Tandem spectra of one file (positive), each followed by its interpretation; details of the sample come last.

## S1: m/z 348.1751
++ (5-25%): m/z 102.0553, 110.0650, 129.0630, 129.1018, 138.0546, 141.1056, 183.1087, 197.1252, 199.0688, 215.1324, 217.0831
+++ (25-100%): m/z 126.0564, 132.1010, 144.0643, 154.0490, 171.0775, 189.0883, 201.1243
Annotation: Best ion formula, uncertain: C14H26N3O7+. RT 0.9 min.
Ranked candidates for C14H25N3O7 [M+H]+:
  Ser-Glu-Ile, CCC(C)C(NC(=O)C(CCC(=O)O)NC(=O)C(N)CO)C(=O)O: 23%
  Ser-Glu-Leu, CC(C)CC(NC(=O)C(CCC(=O)O)NC(=O)C(N)CO)C(=O)O: 9%
  other: 68%
Fragment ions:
  102.0553: C4H8NO2+
  129.1018: C6H13N2O+
  132.1010: C6H14NO2+
  138.0546: C7H8NO2+
  144.0643: C6H10NO3+
  154.0490: C7H8NO3+
  171.0775: C7H11N2O3+
  189.0883: C7H13N2O4+
  201.1243: C9H17N2O3+
  217.0831: C8H13N2O5+

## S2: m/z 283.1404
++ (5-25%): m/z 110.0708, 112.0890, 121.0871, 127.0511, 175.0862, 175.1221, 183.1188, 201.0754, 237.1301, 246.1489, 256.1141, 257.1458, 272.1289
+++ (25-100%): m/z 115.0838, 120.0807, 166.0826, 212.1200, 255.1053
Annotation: Neutral losses: C6H10O5 to 121.0871. Fragments with one fitting formula: 120.0807 C8H10N+. Possible markers: 120.0807 (phenylalanine immonium). RT 0.9 min.

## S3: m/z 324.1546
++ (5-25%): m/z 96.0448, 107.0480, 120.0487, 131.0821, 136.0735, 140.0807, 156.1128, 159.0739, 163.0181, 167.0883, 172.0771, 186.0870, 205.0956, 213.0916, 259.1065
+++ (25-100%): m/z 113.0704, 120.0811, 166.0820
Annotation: C15H22N3O5+; most likely C15H21N3O5 as [M+H]+. No structure assigned. RT 1.0 min.
Ranked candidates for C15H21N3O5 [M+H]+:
  Thr-Gly-Phe, CC(O)C(N)C(=O)NCC(=O)NC(Cc1ccccc1)C(=O)O: 15%
  Ala-Ser-Phe, CC(N)C(=O)NC(CO)C(=O)NC(Cc1ccccc1)C(=O)O: 14%
  Gly-Thr-Phe, CC(O)C(NC(=O)CN)C(=O)NC(Cc1ccccc1)C(=O)O: 10%
  Ser-Ala-Phe, CC(NC(=O)C(N)CO)C(=O)NC(Cc1ccccc1)C(=O)O: 8%
  Phe-Gly-Thr, CC(O)C(NC(=O)CNC(=O)C(N)Cc1ccccc1)C(=O)O: 4%
  other: 49%
Fragment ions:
  96.0448: C5H6NO+
  113.0704: C5H9N2O+
  120.0811: C8H10N+
  131.0821: C5H11N2O2+
  140.0807: C6H10N3O+
  156.1128: C7H14N3O+
  166.0820: C4H12N3O4+
  186.0870: C7H12N3O3+
  205.0956: C11H13N2O2+
  213.0916: C14H13O2+
  259.1065: C14H15N2O3+

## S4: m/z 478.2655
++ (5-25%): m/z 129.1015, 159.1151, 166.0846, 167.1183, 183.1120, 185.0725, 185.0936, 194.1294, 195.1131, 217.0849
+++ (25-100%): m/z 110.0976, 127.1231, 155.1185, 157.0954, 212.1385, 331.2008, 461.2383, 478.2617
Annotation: Neutral losses: NH3 to 461.2383. Fragments with one fitting formula: 155.1185 C8H15N2O+, 127.1231 C7H15N2+, 110.0976 C7H12N+. RT 1.1 min.

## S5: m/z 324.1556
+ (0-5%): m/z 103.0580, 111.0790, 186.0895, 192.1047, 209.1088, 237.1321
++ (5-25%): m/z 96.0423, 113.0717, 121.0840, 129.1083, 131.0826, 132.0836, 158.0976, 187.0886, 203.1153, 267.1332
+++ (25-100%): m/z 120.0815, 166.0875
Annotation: [M+H]+ of C15H21N3O5; a weak lead is Gly-Thr-Phe, CC(O)C(NC(=O)CN)C(=O)NC(Cc1ccccc1)C(=O)O or something close to it. Class: Carboxylic acids and derivatives. RT 1.2 min.
Ranked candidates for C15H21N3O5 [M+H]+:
  Gly-Thr-Phe, CC(O)C(NC(=O)CN)C(=O)NC(Cc1ccccc1)C(=O)O: 68%
  other: 32%
Fragment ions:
  113.0717: C5H9N2O+
  120.0815: C8H10N+
  131.0826: C5H11N2O2+
  209.1088: C14H13N2+
  267.1332: C13H19N2O4+

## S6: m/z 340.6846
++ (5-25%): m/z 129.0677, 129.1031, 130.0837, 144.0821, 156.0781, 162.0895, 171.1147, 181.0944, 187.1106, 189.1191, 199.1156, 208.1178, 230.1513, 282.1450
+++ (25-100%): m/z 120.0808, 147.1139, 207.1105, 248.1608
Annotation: Fragments with one fitting formula: 129.1031 C6H13N2O+, 120.0808 C8H10N+. Possible markers: 120.0808 (phenylalanine immonium). RT 1.3 min.

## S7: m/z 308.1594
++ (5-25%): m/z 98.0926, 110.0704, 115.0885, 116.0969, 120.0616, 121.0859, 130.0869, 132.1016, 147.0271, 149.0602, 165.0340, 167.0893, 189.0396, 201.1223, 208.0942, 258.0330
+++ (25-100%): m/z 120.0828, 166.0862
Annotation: Best ion formula, uncertain: C15H22N3O4+. Some main peaks are unassigned, so the spectrum may be mixed. RT 1.4 min.

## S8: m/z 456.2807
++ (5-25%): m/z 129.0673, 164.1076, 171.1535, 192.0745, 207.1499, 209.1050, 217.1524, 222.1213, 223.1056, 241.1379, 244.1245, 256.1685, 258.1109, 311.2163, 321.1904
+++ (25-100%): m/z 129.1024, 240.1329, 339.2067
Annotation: Best ion formula, uncertain: C21H38N5O6+. RT 1.5 min.
Fragment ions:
  129.1024: C6H13N2O+
  164.1076: C10H14NO+
  207.1499: C12H19N2O+
  240.1329: C11H18N3O3+
  244.1245: C5H18N5O6+
  311.2163: C13H31N2O6+
  321.1904: C16H25N4O3+

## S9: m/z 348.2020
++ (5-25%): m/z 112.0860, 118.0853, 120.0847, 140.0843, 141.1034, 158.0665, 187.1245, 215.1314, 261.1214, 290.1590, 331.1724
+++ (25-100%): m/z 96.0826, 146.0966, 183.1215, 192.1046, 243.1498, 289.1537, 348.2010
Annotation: Fragments with one fitting formula: 146.0966 C10H12N+, 141.1034 C7H13N2O+, 118.0853 C5H12NO2+. RT 1.6 min.

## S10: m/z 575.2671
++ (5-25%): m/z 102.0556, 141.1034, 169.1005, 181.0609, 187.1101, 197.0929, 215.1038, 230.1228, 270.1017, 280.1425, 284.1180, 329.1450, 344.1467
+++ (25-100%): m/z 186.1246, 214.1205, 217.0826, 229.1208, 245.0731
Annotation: Fragments with one fitting formula: 141.1034 C7H13N2O+, 102.0556 C4H8NO2+. RT 1.6 min.

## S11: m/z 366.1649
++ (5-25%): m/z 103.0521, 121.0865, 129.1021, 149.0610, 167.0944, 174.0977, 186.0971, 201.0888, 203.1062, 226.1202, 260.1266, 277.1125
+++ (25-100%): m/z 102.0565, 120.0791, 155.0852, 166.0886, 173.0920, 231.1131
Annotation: [M+H]+ of C17H23N3O6; a weak lead is Glu-Ala-Phe, CC(NC(=O)C(N)CCC(=O)O)C(=O)NC(Cc1ccccc1)C(=O)O or something close to it. RT 1.7 min.
Ranked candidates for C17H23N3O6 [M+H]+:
  Glu-Ala-Phe, CC(NC(=O)C(N)CCC(=O)O)C(=O)NC(Cc1ccccc1)C(=O)O: 19%
  Ala-Glu-Phe, CC(N)C(=O)NC(CCC(=O)O)C(=O)NC(Cc1ccccc1)C(=O)O: 9%
  other: 72%
Fragment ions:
  121.0865: C5H13O3+
  129.1021: C6H13N2O+
  155.0852: C12H11+
  173.0920: C7H13N2O3+
  203.1062: C13H15O2+
  231.1131: C13H15N2O2+
  260.1266: C15H18NO3+

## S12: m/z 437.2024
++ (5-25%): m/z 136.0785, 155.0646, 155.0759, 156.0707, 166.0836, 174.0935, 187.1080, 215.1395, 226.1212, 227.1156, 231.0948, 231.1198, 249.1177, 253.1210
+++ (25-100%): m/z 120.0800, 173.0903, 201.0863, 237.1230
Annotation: Best ion formula, uncertain: C20H29N4O7+. RT 1.8 min.
Fragment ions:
  120.0800: C8H10N+
  187.1080: C8H15N2O3+
  201.0863: C8H13N2O4+
  215.1395: C10H19N2O3+
  226.1212: C15H16NO+
  231.0948: C4H15N4O7+
  237.1230: C12H17N2O3+
  249.1177: C8H17N4O5+
  253.1210: C17H17O2+

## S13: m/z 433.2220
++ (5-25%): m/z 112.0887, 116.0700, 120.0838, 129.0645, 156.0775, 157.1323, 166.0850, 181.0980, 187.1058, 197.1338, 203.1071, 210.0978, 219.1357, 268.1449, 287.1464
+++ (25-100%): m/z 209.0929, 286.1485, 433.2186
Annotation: Fragments with one fitting formula: 116.0700 C5H10NO2+. RT 2.1 min.

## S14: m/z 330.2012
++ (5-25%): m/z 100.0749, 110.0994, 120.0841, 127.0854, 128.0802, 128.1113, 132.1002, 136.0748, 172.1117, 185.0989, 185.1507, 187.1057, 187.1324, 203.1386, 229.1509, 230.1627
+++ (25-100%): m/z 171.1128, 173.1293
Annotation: Fragments with one fitting formula: 172.1117 C12H14N+. Ranked ion formulas (unconfirmed): C15H28N3O5+ 0.10. RT 2.1 min.

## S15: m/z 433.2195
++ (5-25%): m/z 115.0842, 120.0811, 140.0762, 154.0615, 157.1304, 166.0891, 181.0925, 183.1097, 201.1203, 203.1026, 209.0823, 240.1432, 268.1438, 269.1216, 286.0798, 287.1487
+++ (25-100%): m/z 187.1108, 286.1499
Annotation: Fragments with one fitting formula: 120.0811 C8H10N+. Possible markers: 120.0811 (phenylalanine immonium). RT 2.1 min.

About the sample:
Source given for the study: animalia
Instrument: maXis
Preparation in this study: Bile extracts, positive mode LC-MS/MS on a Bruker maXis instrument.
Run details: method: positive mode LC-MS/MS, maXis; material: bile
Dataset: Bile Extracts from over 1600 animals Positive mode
